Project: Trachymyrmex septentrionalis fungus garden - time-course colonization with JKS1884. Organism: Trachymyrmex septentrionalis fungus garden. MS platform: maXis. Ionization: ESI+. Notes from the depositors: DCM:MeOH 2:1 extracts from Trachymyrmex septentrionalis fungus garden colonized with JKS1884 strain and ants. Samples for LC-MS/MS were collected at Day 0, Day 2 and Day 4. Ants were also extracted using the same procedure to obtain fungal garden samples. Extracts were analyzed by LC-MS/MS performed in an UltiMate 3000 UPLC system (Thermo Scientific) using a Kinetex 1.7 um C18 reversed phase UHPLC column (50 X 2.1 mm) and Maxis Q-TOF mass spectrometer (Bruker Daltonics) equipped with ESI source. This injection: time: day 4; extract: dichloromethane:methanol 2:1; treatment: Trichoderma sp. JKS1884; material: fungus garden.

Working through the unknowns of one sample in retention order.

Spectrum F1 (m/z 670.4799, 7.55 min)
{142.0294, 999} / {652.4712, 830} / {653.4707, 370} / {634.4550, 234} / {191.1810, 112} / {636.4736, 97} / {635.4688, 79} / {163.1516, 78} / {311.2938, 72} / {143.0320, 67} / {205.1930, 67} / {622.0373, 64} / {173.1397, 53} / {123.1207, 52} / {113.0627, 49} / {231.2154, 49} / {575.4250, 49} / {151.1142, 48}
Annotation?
Neutral losses: H2O to 652.4712. By mass alone: 173.1397 C7H17N4O+. No confident formula. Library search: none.

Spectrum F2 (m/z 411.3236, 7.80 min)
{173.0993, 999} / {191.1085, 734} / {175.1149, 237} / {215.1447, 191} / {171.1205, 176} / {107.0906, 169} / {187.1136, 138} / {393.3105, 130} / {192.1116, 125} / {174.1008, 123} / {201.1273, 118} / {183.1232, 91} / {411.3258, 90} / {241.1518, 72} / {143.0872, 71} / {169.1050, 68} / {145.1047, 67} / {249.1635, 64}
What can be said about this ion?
Best ion formula, uncertain: C28H43O2+. This scan alone may not settle the call. Much of the strong signal is not assigned to this ion.

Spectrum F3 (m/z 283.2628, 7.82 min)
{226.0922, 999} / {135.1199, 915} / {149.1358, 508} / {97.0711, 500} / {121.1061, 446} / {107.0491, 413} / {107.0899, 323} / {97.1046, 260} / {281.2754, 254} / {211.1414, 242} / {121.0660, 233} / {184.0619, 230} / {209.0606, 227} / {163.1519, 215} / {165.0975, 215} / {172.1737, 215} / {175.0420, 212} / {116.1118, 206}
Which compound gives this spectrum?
Best ion formula, uncertain: C18H35O2+. Much of the strong signal is not assigned to this ion.

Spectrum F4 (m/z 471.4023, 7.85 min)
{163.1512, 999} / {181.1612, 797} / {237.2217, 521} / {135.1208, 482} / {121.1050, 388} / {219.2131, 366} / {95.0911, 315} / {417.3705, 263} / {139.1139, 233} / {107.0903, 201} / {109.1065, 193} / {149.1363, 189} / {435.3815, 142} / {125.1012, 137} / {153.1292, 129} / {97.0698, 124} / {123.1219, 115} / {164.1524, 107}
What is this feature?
Ion formula C28H55O5+; adduct and structure open. Much of the strong signal is not assigned to this ion.

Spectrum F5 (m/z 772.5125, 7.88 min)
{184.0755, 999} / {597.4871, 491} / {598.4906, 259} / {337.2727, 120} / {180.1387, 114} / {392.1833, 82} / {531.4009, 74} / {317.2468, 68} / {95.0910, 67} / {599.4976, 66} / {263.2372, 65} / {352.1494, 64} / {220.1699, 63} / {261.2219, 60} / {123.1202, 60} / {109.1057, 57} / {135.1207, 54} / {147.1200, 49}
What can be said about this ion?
Probably PS 35:3, C41H74NO10P, as [M+H]+.

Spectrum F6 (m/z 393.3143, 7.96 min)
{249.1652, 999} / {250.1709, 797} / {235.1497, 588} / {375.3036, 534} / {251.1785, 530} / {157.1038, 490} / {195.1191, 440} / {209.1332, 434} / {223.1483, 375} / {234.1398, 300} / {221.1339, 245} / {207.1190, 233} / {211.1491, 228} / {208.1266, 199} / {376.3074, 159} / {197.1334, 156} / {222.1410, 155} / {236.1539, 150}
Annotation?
Best ion formula, uncertain: C28H41O+.

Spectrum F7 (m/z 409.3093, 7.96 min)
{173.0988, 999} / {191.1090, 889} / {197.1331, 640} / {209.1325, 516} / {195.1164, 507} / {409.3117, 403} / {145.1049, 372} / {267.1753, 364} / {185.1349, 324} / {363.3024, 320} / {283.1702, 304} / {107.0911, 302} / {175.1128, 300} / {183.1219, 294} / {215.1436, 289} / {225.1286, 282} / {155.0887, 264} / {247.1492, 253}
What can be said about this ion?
Best ion formula, uncertain: C28H41O2+. This scan alone may not settle the call.

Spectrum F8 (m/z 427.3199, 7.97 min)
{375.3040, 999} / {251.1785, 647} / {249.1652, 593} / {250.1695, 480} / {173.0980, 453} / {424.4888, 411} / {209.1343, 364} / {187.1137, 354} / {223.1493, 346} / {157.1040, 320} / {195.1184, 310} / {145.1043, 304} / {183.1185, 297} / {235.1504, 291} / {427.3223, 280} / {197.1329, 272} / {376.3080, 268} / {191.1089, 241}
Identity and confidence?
Best ion formula, uncertain: C28H43O3+.

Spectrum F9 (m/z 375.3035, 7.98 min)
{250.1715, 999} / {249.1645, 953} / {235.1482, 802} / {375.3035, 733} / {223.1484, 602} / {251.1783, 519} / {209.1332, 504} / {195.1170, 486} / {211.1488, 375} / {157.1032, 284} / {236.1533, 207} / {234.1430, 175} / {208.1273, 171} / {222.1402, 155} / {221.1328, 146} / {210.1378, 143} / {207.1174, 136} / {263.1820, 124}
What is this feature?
Tentative formulas, best first: C28H39+ (score 0.83, explains 71%). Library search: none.

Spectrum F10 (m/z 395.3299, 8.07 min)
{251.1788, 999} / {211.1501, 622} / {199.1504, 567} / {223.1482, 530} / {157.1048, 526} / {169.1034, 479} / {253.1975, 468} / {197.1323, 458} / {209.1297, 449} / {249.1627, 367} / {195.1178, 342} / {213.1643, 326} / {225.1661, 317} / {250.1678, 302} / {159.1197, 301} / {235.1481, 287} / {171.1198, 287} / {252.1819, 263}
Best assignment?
Best ion formula, uncertain: C28H43O+. Another ion of the same compound would help confirm this.

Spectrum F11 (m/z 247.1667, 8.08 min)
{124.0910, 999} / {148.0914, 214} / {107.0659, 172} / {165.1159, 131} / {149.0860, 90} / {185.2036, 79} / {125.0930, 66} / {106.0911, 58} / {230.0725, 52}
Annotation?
Best ion formula, uncertain: C12H19N6+. This scan alone may not settle the call. Much of the strong signal is not assigned to this ion.

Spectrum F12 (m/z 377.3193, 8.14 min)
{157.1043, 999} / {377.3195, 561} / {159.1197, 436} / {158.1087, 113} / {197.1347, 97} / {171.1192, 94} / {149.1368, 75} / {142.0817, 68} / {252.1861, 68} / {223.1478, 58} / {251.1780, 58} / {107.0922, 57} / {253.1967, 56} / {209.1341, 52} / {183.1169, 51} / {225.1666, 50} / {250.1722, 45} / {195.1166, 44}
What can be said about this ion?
Ion formula C28H41+; adduct and structure open. This scan alone may not settle the call. Much of the strong signal is not assigned to this ion.

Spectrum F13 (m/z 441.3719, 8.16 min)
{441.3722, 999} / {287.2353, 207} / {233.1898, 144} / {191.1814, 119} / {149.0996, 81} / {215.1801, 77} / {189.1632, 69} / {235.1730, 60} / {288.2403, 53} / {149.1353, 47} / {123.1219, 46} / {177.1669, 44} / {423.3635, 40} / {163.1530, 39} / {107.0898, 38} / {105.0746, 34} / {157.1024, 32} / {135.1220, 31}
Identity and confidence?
Neutral losses: H2O to 423.3635. Ion formula C30H49O2+; adduct and structure open. This scan alone may not settle the call.

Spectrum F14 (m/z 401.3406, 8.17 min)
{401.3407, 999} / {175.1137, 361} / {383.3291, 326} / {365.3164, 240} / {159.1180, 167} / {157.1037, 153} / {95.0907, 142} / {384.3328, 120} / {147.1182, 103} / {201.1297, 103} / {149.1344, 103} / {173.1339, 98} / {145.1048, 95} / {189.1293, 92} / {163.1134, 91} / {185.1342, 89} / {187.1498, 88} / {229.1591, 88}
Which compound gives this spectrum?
Ion formula C27H45O2+; adduct and structure open. This scan alone may not settle the call.

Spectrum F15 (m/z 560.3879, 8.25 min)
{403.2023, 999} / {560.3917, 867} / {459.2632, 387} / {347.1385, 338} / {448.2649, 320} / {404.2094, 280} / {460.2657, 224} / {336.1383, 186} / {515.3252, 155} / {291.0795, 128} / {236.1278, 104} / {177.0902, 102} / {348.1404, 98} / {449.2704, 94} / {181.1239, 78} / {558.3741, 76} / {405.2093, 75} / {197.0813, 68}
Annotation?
Best ion formula, uncertain: C31H55NNaO6+. This scan alone may not settle the call.

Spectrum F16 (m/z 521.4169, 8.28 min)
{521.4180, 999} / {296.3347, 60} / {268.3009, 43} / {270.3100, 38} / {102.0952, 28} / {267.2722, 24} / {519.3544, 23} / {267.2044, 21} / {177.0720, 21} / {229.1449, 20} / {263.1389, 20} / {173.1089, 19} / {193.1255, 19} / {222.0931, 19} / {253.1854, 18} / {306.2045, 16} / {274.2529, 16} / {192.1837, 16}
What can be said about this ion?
Ion formula C30H58NaO5+; adduct and structure open. Another ion of the same compound would help confirm this.

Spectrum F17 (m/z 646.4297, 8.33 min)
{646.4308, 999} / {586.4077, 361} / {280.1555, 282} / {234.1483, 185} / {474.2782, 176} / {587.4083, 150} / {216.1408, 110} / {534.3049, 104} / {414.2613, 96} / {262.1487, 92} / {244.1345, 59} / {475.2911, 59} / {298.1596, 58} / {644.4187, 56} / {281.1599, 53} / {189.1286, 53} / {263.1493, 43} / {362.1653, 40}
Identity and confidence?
Best ion formula, uncertain: C35H61NNaO8+.

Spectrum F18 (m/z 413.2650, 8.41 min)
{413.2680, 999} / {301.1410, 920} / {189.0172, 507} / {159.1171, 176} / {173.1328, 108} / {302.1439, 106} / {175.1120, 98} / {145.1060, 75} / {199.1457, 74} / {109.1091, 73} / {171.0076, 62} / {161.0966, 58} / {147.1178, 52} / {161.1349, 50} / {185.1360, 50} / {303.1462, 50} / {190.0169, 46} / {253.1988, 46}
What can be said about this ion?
Tentatively Dioctyl Phthalate, CCCCCCCCOC(=O)c1ccccc1C(=O)OCCCCCCCC or a related isomer (C24H38O4, [M+Na]+). Class: Benzene and substituted derivatives.
Ranked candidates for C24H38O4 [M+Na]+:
- Dioctyl Phthalate, CCCCCCCCOC(=O)c1ccccc1C(=O)OCCCCCCCC, p=34%
- Diisooctyl phthalate, CC(C)CCCCCOC(=O)c1ccccc1C(=O)OCCCCCC(C)C, p=24%
- none of these, p=42%

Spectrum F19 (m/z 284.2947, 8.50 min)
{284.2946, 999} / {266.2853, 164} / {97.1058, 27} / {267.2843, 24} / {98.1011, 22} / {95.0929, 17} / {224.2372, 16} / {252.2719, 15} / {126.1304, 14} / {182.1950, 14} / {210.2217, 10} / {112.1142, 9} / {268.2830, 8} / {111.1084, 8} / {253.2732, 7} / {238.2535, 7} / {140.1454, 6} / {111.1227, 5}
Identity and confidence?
Neutral losses: H2O to 266.2853. C18H38NO+; most likely C18H37NO as [M+H]+. No structure assigned. This scan alone may not settle the call.

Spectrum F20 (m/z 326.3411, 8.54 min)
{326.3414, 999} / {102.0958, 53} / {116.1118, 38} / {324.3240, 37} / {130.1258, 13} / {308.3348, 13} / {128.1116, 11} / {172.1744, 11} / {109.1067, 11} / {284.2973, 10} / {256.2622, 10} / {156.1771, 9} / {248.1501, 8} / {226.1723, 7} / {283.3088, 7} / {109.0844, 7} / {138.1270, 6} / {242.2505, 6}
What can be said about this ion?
Neutral losses: C3H6 to 284.2973. C21H44NO+; most likely C21H43NO as [M+H]+. No structure assigned.

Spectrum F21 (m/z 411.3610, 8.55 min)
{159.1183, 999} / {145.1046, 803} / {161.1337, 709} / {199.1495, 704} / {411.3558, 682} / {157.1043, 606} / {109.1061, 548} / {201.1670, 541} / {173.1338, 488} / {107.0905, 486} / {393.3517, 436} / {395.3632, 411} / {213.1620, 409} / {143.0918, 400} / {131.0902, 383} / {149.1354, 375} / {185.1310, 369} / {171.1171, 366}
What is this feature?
Neutral losses: H2O to 393.3517. By mass alone: 173.1338 C13H17+, 161.1337 C12H17+, 159.1183 C12H15+. No confident formula. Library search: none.

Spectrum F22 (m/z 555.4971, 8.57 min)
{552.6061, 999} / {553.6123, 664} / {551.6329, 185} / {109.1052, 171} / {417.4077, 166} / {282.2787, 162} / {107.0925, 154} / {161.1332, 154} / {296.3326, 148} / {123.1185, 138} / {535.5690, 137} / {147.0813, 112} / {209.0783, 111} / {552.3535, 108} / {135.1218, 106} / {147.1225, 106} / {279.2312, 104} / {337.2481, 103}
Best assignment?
Best ion formula, uncertain: C34H67O5+. Much of the strong signal is not assigned to this ion.

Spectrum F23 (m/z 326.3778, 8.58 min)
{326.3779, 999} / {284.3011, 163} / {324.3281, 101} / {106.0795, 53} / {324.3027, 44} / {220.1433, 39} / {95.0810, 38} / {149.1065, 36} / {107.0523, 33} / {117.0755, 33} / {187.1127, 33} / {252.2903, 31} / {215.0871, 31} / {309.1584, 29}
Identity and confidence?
Ion formula C22H48N+; adduct and structure open. This scan alone may not settle the call.

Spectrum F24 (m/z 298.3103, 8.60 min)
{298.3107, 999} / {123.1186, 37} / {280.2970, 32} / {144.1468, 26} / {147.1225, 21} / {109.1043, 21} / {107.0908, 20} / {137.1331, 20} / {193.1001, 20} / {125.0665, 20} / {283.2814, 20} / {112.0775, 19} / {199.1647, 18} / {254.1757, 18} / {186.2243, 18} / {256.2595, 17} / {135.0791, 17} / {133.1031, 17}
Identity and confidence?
Best ion formula, uncertain: C19H40NO+.

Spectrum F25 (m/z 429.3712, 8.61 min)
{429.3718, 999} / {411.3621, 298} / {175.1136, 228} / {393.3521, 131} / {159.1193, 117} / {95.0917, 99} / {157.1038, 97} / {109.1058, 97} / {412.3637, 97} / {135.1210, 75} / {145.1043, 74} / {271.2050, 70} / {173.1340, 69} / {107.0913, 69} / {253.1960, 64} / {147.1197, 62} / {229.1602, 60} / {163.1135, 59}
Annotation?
Neutral losses: H2O to 411.3621, 2 H2O to 393.3521. Ion formula C29H49O2+; adduct and structure open. This scan alone may not settle the call.
